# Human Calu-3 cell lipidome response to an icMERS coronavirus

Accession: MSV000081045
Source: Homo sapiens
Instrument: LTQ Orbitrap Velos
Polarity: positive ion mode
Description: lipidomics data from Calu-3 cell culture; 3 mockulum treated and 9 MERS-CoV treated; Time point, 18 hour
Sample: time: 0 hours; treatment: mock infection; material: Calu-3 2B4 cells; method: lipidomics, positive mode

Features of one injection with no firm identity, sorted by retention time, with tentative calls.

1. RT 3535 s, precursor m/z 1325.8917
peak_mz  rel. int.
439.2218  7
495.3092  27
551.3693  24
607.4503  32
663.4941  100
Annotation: Best ion formula, uncertain: C84H127O8P2+. This ion alone may not settle the call. Some main peaks are unassigned, so the spectrum may be mixed.

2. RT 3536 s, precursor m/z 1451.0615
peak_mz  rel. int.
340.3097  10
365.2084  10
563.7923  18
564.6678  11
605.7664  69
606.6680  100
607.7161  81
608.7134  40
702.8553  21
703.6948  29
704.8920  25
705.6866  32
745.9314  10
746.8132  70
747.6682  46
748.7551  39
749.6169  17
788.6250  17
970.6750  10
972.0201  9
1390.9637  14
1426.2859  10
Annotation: Best ion formula, uncertain: C79H154NO17P2+. This scan alone may not settle the call. Some main peaks are unassigned, so the spectrum may be mixed.

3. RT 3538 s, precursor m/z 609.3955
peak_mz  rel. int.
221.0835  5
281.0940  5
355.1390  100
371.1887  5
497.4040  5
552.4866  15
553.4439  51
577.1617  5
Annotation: Best ion formula, uncertain: C38H56O4P+. The selected precursor is its M+2 isotope peak.
